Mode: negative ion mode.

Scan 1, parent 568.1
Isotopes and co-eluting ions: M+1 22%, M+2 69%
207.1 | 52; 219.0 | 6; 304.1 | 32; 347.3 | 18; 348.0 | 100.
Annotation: Tentatively Rebeccamycin, COC1C(CO)OC(n2c3c(Cl)cccc3c3c4c(c5c6cccc(Cl)c6[nH]c5c32)C(O)=NC4=O)C(O)C1O (C27H21Cl2N3O7, [M-H]-). tR 4.6 min. Collision energy 35.

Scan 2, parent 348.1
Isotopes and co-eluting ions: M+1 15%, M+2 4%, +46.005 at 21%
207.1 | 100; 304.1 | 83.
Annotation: [M-H]- of C16H19N3O4S; a weak lead is Ampicillin, CC1(C)SC2C(NC(=O)C(N)c3ccccc3)C(=O)N2C1C(=O)O or something close to it. A better scan would help confirm this. (p = 0.56). tR 4.6 min. Collision energy 35.
Ranked candidates for C16H19N3O4S [M-H]-: Ampicillin, CC1(C)SC2C(NC(=O)C(N)c3ccccc3)C(=O)N2C1C(=O)O, p=56%; CC1(C)SC2CN(NC(=O)Cc3ccccc3)C(=O)N2C1C(=O)O, p=6%; Penicillin T, CC1(C)SC2C(NC(=O)Cc3ccc(N)cc3)C(=O)N2C1C(=O)O, p=6%; cephradine, CC1=C(C(=O)O)N2C(=O)C(NC(=O)C(N)C3=CCC=CC3)C2SC1, p=4%; other, p=28%

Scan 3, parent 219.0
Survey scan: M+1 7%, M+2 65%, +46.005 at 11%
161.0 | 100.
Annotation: Tentative composition C8H5Cl2O3-. A better scan would help confirm this. tR 4.6 min. Collision energy 35.

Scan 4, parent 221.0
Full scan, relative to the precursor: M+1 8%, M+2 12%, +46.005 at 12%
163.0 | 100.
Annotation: Tentative composition C8H5Cl2O3-. What was isolated is the M+2 isotope of that ion. tR 4.6 min. Collision energy 35.

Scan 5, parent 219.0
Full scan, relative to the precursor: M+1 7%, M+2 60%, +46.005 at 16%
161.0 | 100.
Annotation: Tentative composition C8H5Cl2O3-. tR 4.6 min. Collision energy 35.

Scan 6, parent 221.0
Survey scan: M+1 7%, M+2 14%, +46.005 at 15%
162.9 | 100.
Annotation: Tentative composition C8H5Cl2O3-. What was isolated is the M+2 isotope of that ion. tR 4.6 min. Collision energy 35.

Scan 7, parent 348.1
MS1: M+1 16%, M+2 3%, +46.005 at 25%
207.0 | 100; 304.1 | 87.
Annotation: [M-H]- of C16H19N3O4S; a weak lead is Ampicillin, CC1(C)SC2C(NC(=O)C(N)c3ccccc3)C(=O)N2C1C(=O)O or something close to it. A better scan would help confirm this. (p = 0.56). tR 4.7 min. Collision energy 35.
Ranked candidates for C16H19N3O4S [M-H]-: Ampicillin, CC1(C)SC2C(NC(=O)C(N)c3ccccc3)C(=O)N2C1C(=O)O, p=56%; CC1(C)SC2CN(NC(=O)Cc3ccccc3)C(=O)N2C1C(=O)O, p=6%; Penicillin T, CC1(C)SC2C(NC(=O)Cc3ccc(N)cc3)C(=O)N2C1C(=O)O, p=6%; cephradine, CC1=C(C(=O)O)N2C(=O)C(NC(=O)C(N)C3=CCC=CC3)C2SC1, p=4%; other, p=28%

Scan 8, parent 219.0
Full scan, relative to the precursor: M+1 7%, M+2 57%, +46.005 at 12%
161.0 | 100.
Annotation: Tentative composition C8H5Cl2O3-. tR 4.7 min. Collision energy 35.

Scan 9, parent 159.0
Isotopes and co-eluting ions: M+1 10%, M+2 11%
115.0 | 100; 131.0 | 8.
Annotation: Likely inorganic or metal-containing ion. A better scan would help confirm this. (p = 0.78). tR 4.7 min. Collision energy 35.

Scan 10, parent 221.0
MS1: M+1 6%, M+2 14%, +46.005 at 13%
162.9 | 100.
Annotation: Tentative composition C8H5Cl2O3-. What was isolated is the M+2 isotope of that ion. tR 4.7 min. Collision energy 35.

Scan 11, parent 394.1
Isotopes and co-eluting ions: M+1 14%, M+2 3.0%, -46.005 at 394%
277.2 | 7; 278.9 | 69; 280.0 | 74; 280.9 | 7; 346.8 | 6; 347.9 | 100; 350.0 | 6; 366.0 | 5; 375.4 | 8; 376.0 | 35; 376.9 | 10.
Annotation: Tentative composition C17H20N3O6S-. This ion alone may not settle the call. tR 4.7 min. Collision energy 35.

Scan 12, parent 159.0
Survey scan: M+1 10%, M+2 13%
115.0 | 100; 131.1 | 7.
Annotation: Likely inorganic or metal-containing ion. A better scan would help confirm this. (p = 0.78). tR 4.7 min. Collision energy 35.

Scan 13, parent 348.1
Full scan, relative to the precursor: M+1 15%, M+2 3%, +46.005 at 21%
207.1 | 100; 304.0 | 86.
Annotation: [M-H]- of C16H19N3O4S; a weak lead is Ampicillin, CC1(C)SC2C(NC(=O)C(N)c3ccccc3)C(=O)N2C1C(=O)O or something close to it. A better scan would help confirm this. (p = 0.56). tR 4.7 min. Collision energy 35.
Ranked candidates for C16H19N3O4S [M-H]-: Ampicillin, CC1(C)SC2C(NC(=O)C(N)c3ccccc3)C(=O)N2C1C(=O)O, p=56%; CC1(C)SC2CN(NC(=O)Cc3ccccc3)C(=O)N2C1C(=O)O, p=6%; Penicillin T, CC1(C)SC2C(NC(=O)Cc3ccc(N)cc3)C(=O)N2C1C(=O)O, p=6%; cephradine, CC1=C(C(=O)O)N2C(=O)C(NC(=O)C(N)C3=CCC=CC3)C2SC1, p=4%; other, p=28%

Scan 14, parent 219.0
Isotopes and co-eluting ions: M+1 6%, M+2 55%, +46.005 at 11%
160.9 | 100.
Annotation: Ion formula C8H5Cl2O3-; adduct and structure open. A better scan would help confirm this. tR 4.7 min. Collision energy 35.

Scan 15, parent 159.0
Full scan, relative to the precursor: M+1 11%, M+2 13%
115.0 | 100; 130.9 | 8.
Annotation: Likely inorganic or metal-containing ion. A better scan would help confirm this. (p = 0.78). tR 4.7 min. Collision energy 35.

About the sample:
Listed for the study as a whole: Jatropha curcas, blank sample
Instrument: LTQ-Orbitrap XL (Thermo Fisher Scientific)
Sample metadata: tissue: fruit; isolate: KDRI2022_SE15_JC0001; organism: Jatropha curcas
Project: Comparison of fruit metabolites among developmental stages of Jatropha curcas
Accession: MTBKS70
